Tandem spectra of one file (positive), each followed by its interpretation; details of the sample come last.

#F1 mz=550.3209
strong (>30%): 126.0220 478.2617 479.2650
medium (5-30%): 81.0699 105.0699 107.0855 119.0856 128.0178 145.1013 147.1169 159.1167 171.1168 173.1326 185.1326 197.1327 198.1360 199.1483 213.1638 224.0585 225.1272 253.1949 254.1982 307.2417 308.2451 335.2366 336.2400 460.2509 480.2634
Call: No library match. No formula scored well. Fragments with one fitting formula: 173.1326 C13H17+, 171.1168 C13H15+, 159.1167 C12H15+, 147.1169 C11H15+, 145.1013 C11H13+, 119.0856 C9H11+, 107.0855 C8H11+, 105.0699 C8H9+, 81.0699 C6H9+. Retention time: 3.4 min.

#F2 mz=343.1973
strong (>30%): 70.0654 [C4H8N+] 72.0810 [C4H10N+] 129.1023 [C6H13N2O+]
medium (5-30%): 84.0807 [C5H10N+] 86.0964 [C5H12N+] 116.0705 [C5H10NO2+] 117.1022 [C5H13N2O+] 133.0609 [C4H9N2O3+] 147.0767 [C5H11N2O3+ (C10H16N2O2 lost)] 156.0768 [C6H10N3O2+ (C9H17NO3 lost)] 163.0750 [C10H11O2+ (C5H16N4O3 lost)] 166.0717 [C5H12NO5+ (C10H15N3 lost)] 169.1335 [C9H17N2O+ (C6H10N2O4 lost)] 171.1493 [C9H19N2O+ (C6H8N2O4 lost)] 173.0920 [C7H13N2O3+ (C8H14N2O2 lost)] 183.1490 [C10H19N2O+ (C5H8N2O4 lost)] 185.1649 [C10H21N2O+ (C5H6N2O4 lost)] 197.0920 [C9H13N2O3+ (C6H14N2O2 lost)] 211.1077 [C10H15N2O3+ (C5H12N2O2 lost)] 215.1385 [C10H19N2O3+ (C5H8N2O2 lost)] 227.1027 [C10H15N2O4+ (C5H12N2O lost)] 228.1338 [C10H18N3O3+ (C5H9NO2 lost)] 228.1708 [C11H22N3O2+ (C4H5NO3 lost)]
weak (<5%): 71.0723 86.8846 147.1128 [C6H15N2O2+ (C9H12N2O3 lost)] 155.0642 194.0815 [C10H12NO3+ (C5H15N3O2 lost)]
Call: Tentatively Val-Gln-Pro, CC(C)C(N)C(=O)NC(CCC(N)=O)C(=O)N1CCCC1C(=O)O or a related isomer (C15H26N4O5, [M+H]+). Class: Carboxylic acids and derivatives. Retention time: 0.5 min.
Possible structures for C15H26N4O5 [M+H]+ (probability): Val-Gln-Pro, CC(C)C(N)C(=O)NC(CCC(N)=O)C(=O)N1CCCC1C(=O)O (0.51) | something else (0.49)

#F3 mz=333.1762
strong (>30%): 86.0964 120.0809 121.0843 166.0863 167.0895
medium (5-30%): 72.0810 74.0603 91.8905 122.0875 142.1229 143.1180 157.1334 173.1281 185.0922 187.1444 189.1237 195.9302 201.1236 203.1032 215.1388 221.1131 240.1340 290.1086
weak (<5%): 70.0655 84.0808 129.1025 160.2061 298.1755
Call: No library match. Tentative formulas, best first: C13H25N4O6+ (score 0.08, explains 81%). Fragments with one fitting formula: 173.1281 C8H17N2O2+, 157.1334 C8H17N2O+, 143.1180 C7H15N2O+, 142.1229 C8H16NO+, 120.0809 C8H10N+, 86.0964 C5H12N+, 74.0603 C3H8NO+, 72.0810 C4H10N+. Retention time: 0.5 min.

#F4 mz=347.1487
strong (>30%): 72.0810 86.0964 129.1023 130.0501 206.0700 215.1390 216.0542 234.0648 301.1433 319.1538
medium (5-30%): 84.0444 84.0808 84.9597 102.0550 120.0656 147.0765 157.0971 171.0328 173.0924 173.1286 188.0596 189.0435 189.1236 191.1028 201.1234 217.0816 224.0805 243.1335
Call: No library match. No formula scored well. Precursor loses CO to 319.1538, CH2O2 to 301.1433. Fragments with one fitting formula: 173.1286 C8H17N2O2+, 173.0924 C7H13N2O3+, 157.0971 C7H13N2O2+, 147.0765 C5H11N2O3+, 130.0501 C5H8NO3+, 129.1023 C6H13N2O+, 120.0656 C4H10NO3+, 102.0550 C4H8NO2+, 86.0964 C5H12N+, 84.0808 C5H10N+, 84.0444 C4H6NO+, 72.0810 C4H10N+. Retention time: 0.4 min.

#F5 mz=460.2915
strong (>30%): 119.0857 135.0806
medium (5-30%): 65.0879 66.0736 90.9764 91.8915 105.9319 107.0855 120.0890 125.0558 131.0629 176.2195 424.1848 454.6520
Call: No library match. No formula scored well. Fragments with one fitting formula: 135.0806 C9H11O+, 119.0857 C9H11+, 107.0855 C8H11+. Retention time: 6.3 min.

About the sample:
Organism or sample type: Mus sp.
MS platform: Q Exactive
Preparation in this study: GI contents extracted with 200 ul 95% EtOH, lyophilized by centrifugal concentration, resuspended in 50% MeOH with 1 uM sulfadimethoxine; Thermo Q Exactive LC-MS.
Sample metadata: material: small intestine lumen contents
Project: Mice GI lumen contents
